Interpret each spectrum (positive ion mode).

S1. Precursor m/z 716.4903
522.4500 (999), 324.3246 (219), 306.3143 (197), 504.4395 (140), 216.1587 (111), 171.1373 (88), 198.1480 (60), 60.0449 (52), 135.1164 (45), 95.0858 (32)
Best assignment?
Candidate ion formulas, none certain: C38H70NO11+ 0.69. Assuming C38H70NO11+: fragment formulas: 522.4500 C32H60NO4+, 504.4395 C32H58NO3+, 324.3246 C21H42NO+, 306.3143 C21H40N+, 216.1587 C11H22NO3+, 198.1480 C11H20NO2+, 171.1373 C10H19O2+, 135.1164 C10H15+, 60.0449 C2H6NO+. Eluted at 20.9 min.

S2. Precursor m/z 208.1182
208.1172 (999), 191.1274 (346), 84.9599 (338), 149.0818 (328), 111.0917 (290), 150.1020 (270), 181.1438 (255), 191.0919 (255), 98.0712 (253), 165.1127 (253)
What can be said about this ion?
Neutral losses: NH3 to 191.0919, HNCO to 165.1127. Small ions: 150.1020 C8H12N3+, 149.0818 C7H9N4+, 111.0917 C6H11N2+, 98.0712 C4H8N3+. Eluted at 21.5 min.

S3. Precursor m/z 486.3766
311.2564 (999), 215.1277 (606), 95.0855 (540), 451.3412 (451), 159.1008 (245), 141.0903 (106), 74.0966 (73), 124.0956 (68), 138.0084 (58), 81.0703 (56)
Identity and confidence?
The ion is C27H52NO6+. Class: Glycerolipids. Eluted at 21.0 min.
Fragment ions: m/z 81.0703 C6H9+; m/z 95.0855 C7H11+; m/z 141.0903 C8H13O2+; m/z 159.1008 C8H15O3+; m/z 215.1277 C11H19O4+; m/z 451.3412 C27H47O5+

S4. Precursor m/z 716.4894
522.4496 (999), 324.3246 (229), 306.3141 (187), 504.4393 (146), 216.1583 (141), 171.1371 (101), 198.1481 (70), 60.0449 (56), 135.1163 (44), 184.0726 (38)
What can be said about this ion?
Best ion formula, uncertain: C38H70NO11+. This spectrum alone may not be enough to confirm it. Eluted at 21.3 min.
Fragment ions: m/z 135.1163 C10H15+; m/z 171.1371 C10H19O2+; m/z 198.1481 C11H20NO2+; m/z 216.1583 C11H22NO3+; m/z 306.3141 C21H40N+; m/z 324.3246 C21H42NO+; m/z 504.4393 C32H58NO3+; m/z 522.4496 C32H60NO4+

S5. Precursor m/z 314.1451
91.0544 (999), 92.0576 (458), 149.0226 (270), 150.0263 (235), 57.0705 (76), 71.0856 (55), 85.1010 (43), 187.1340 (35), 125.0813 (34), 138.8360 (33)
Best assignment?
[M+H]+ of C19H20O4; probably Benzyl butyl phthalate, CCCCOC(=O)c1ccccc1C(=O)OCc1ccccc1 or a near isomer. Class: Benzene and substituted derivatives. The selected precursor is its M+1 isotope peak. Eluted at 21.1 min.

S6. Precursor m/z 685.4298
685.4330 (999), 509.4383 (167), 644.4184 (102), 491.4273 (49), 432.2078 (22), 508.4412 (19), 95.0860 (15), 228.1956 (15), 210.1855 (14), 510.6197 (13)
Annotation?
The ion is C42H63NaO4P+. Another ion of the same compound would help confirm this. Eluted at 21.2 min.

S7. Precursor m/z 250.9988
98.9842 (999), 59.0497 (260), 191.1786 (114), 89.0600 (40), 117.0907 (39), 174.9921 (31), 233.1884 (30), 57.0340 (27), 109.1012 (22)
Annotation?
Likely formula C6H13Cl2O4P ([M+H]+, ion C6H14Cl2O4P+). Eluted at 21.2 min.

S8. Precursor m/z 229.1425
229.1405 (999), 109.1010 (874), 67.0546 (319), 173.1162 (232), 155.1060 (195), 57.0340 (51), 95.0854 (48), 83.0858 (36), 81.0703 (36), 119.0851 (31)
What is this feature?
Candidate ion formulas, none certain: C12H21O4+ 0.83. The first would be C12H20O4 as [M+H]+. Assuming C12H21O4+: fragments: 173.1162 C9H17O3+, 155.1060 C9H15O2+, 109.1010 C8H13+, 95.0854 C7H11+, 83.0858 C6H11+, 81.0703 C6H9+, 67.0546 C5H7+, 57.0340 C3H5O+. Eluted at 21.0 min.

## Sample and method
Source: Polaribacter dokdonensis
Acquired on: Q Exactive Plus
Preparation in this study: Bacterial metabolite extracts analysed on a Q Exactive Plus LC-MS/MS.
Material: bacterial metabolite extract
Setting: Wadden Sea isolate
Dataset: microbeMASST submission MPI Bremen
Repository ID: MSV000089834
